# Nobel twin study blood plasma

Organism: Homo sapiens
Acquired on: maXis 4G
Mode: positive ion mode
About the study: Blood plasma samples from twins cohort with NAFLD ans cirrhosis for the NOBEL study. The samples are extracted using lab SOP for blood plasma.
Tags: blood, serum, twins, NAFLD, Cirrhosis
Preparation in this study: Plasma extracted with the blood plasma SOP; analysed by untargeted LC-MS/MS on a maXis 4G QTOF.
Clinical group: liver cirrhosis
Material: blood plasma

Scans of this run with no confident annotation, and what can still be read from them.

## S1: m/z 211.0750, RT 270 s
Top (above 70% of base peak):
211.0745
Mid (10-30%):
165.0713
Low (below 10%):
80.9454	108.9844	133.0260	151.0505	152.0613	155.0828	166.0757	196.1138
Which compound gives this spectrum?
Ion formula probably C14H11O2+.

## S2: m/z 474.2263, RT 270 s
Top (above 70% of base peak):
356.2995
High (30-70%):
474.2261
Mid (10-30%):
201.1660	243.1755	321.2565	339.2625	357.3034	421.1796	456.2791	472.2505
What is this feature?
Unassigned.

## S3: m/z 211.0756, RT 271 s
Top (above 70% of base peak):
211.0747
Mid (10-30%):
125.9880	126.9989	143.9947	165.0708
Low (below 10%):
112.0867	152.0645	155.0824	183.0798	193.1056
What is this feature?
Ion formula probably C14H11O2+. This ion alone may not settle the call.

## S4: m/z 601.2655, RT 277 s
Top (above 70% of base peak):
299.1393 [C17H19N2O3+]
Mid (10-30%):
300.1431	301.1508	303.1317
Low (below 10%):
228.0938	254.1347 [C8H20N3O6+]	255.1151	257.1282 [C15H17N2O2+]	304.1378	306.1823
Best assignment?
Ion formula probably C33H37N4O7+. Estimated probability 0.59.

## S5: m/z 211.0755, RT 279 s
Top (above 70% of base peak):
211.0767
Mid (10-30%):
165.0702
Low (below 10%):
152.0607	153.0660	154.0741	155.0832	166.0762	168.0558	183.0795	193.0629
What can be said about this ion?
Losses from the precursor: CO to 183.0795, CH2O2 to 165.0702.

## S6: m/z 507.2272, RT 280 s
Top (above 70% of base peak):
352.1331 [C18H24O5S+•]
High (30-70%):
126.0913 [C7H12NO+]
Mid (10-30%):
181.0966 [C9H13N2O2+]	353.1365
Low (below 10%):
127.0953	152.0698	167.0150 [C8H7O2S+]	335.1043 [C16H19N2O4S+]	354.1307	378.1155
Which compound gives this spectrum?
Tentatively Hydroxy Glimepiride, CCC1=C(C)CN(C(=O)NCCc2ccc(S(=O)(=O)NC(=O)NC3CCC(CO)CC3)cc2)C1=O or a related isomer (C24H34N4O6S, [M+H]+). Estimated probability 0.52.
Ranked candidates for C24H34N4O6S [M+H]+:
- Hydroxy Glimepiride, CCC1=C(C)CN(C(=O)NCCc2ccc(S(=O)(=O)NC(=O)NC3CCC(CO)CC3)cc2)C1=O, p=0.41
- other, p=0.59

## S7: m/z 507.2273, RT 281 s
Top (above 70% of base peak):
352.1328
High (30-70%):
126.0910 [C7H12NO+]
Mid (10-30%):
353.1347
Low (below 10%):
152.0701 [C8H10NO2+]	167.0145	181.0968 [C9H13N2O2+]	335.1068	354.1327 [C20H20NO5+]	378.1164	507.2275 [C24H35N4O6S+ (precursor)]
What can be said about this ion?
Tentatively Hydroxy Glimepiride, CCC1=C(C)CN(C(=O)NCCc2ccc(S(=O)(=O)NC(=O)NC3CCC(CO)CC3)cc2)C1=O or a related isomer (C24H34N4O6S, [M+H]+). Estimated probability 0.52.
Ranked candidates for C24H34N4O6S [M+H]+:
- Hydroxy Glimepiride, CCC1=C(C)CN(C(=O)NCCc2ccc(S(=O)(=O)NC(=O)NC3CCC(CO)CC3)cc2)C1=O, p=0.41
- other, p=0.59

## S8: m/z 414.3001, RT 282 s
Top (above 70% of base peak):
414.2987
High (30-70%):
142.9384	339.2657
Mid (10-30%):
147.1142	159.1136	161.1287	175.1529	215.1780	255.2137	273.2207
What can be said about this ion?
Composition C26H40NO3+; not identified further.

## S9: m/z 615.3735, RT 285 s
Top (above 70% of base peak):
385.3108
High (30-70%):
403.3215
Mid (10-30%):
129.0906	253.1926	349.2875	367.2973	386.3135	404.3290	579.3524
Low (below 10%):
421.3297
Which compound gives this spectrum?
Likely formula C32H54O11 ([M+H]+, ion C32H55O11+).

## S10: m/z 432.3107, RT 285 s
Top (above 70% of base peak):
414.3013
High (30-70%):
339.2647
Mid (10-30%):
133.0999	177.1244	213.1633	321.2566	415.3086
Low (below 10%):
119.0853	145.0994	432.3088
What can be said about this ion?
Composition C26H42NO4+; not identified further.

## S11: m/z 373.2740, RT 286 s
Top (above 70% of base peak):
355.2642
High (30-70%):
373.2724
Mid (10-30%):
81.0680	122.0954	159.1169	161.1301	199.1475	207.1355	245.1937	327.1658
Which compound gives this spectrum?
Composition C24H37O3+; not identified further.

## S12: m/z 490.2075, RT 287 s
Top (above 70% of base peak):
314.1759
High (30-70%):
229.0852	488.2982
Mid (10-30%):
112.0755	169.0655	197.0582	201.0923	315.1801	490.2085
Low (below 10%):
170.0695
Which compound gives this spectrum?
Ion formula probably C25H32NO9+. A better scan would help confirm this.

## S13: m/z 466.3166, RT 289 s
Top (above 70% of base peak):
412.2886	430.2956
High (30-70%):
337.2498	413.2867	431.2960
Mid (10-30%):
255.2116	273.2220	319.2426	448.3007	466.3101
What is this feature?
Composition C26H44NO6+; not identified further. A better scan would help confirm this.

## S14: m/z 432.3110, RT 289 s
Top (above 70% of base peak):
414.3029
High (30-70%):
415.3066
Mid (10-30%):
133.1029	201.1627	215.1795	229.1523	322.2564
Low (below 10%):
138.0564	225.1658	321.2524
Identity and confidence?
Composition C26H42NO4+; not identified further.

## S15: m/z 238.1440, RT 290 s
Top (above 70% of base peak):
238.1435 [C13H20NO3+ (precursor)]
High (30-70%):
178.1232 [C11H16NO+]
Mid (10-30%):
148.0752 [C9H10NO+]
Low (below 10%):
83.0504	101.0586	136.1059	137.0943	150.0932	150.1254	173.1321
What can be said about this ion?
Ion formula probably C13H20NO3+. Estimated probability 0.85.

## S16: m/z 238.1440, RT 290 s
Top (above 70% of base peak):
238.1436 [C13H20NO3+ (precursor)]
High (30-70%):
178.1230 [C11H16NO+]
Low (below 10%):
119.0843	136.1121 [C9H14N+]	148.0730	150.1281	179.1256	221.0231	223.1036	225.9409
What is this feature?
Likely formula C13H19NO3 ([M+H]+, ion C13H20NO3+). A better scan would help confirm this. Estimated probability 0.83.

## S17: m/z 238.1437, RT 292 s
Top (above 70% of base peak):
178.1226 [C11H16NO+]	238.1422 [C13H20NO3+ (precursor)]
Low (below 10%):
85.1015	119.0851 [C9H11+]	136.1116 [C9H14N+]	148.0779	149.0903	162.0877	165.8324	179.1250
Annotation?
Likely formula C13H19NO3 ([M+H]+, ion C13H20NO3+). A better scan would help confirm this. Estimated probability 0.79.

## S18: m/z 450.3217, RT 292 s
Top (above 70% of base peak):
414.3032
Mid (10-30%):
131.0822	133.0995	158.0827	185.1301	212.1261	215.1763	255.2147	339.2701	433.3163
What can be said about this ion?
Composition C26H44NO5+; not identified further.

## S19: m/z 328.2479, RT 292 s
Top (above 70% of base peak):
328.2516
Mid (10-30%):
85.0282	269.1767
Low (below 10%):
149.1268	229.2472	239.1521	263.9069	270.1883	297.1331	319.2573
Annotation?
Fragments with one fitting formula: 85.0282 C4H5O2+.

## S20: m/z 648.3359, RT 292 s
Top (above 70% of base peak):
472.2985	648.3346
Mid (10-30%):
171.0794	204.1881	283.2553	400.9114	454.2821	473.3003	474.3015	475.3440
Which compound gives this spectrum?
Ion formula probably C32H51NNaO11+. A better scan would help confirm this.

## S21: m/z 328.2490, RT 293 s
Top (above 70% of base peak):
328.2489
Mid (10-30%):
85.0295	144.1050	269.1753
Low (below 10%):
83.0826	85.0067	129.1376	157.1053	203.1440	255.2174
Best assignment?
Composition C18H34NO4+; not identified further. A better scan would help confirm this.

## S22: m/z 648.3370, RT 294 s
Top (above 70% of base peak):
472.3039 [C28H42NO5+]	648.3359 [C32H51NNaO11+ (precursor)]
Mid (10-30%):
454.2926	473.3007
Low (below 10%):
189.0987	255.1157 [C20H15+]	301.2740	396.2328	431.2513	521.1679
Annotation?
Likely formula C32H51NO11 ([M+Na]+, ion C32H51NNaO11+). A better scan would help confirm this. Estimated probability 0.73.
Ranked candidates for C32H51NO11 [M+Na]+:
- CC(CCC(=O)NCC(=O)O)C1CCC2C3CCC4CC(OC5OC(C(=O)O)C(O)C(O)C5O)CCC4(C)C3CC(O)C12C (in silico), p=0.06
- Glycochenodeoxycholic acid 3-glucuronide, CC(CCC(=O)NCC(=O)O)C1CCC2C3C(O)CC4CC(OC5OC(C(=O)O)C(O)C(O)C5O)CCC4(C)C3CCC12C, p=0.04
- other, p=0.90

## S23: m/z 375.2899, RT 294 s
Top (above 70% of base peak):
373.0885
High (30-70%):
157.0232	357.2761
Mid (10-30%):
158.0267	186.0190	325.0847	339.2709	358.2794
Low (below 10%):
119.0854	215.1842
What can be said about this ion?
Ion formula probably C24H39O3+. Some main peaks are unassigned, so the spectrum may be mixed.

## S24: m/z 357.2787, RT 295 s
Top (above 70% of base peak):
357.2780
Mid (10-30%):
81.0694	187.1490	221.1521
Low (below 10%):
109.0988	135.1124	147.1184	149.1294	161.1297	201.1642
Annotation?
Composition C24H37O2+; not identified further.

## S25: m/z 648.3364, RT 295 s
Top (above 70% of base peak):
472.3037	648.3359 [C32H51NNaO11+ (precursor)]
High (30-70%):
473.3044
Low (below 10%):
333.1597	339.2590	454.2954 [C28H40NO4+]	476.3442	507.2794 [C24H43O11+]	514.3187	613.2904
Which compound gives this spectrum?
Ion formula probably C32H51NNaO11+. Estimated probability 0.58.

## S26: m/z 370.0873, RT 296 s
Top (above 70% of base peak):
370.0878 [C17H21ClNO4S+ (precursor)]
High (30-70%):
155.0256 [C8H8ClO+]
Mid (10-30%):
157.0236	183.0208 [C9H8ClO2+]
Low (below 10%):
156.0309	184.0514 [C9H11ClNO+]	185.0192	212.0457	310.0650 [C15H17ClNO2S+]	322.0906
Which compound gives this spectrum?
Ion formula probably C17H21ClNO4S+. A better scan would help confirm this. Estimated probability 0.79.

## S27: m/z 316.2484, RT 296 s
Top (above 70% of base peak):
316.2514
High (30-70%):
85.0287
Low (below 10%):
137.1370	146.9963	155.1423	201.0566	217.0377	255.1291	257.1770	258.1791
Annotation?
Tentative formulas, best first: C17H34NO4+, score 0.32. Fragments with one fitting formula: 155.1423 C10H19O+, 85.0287 C4H5O2+.

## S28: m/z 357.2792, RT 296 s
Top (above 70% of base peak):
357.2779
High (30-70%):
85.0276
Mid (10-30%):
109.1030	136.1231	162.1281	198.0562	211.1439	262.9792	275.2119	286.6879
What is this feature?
Composition C24H37O2+; not identified further. A better scan would help confirm this. Some main peaks are unassigned, so the spectrum may be mixed.

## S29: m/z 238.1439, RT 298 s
Top (above 70% of base peak):
178.1229 [C11H16NO+]	238.1441 [C13H20NO3+ (precursor)]
Mid (10-30%):
136.1118 [C9H14N+]	179.1268
Low (below 10%):
81.0690 [C6H9+]	119.0852	140.0417	182.9332	185.0910	230.1344
What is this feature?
Likely formula C13H19NO3 ([M+H]+, ion C13H20NO3+). A better scan would help confirm this. Estimated probability 0.79.

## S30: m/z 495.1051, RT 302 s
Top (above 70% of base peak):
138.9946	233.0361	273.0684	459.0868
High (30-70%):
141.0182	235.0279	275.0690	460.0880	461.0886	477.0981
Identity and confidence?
Tentatively Fenofibryl glucuronide, CC(C)(Oc1ccc(C(=O)c2ccc(Cl)cc2)cc1)C(=O)OC1OC(C(=O)O)C(O)C(O)C1O or a related isomer (C23H23ClO10, [M+H]+).
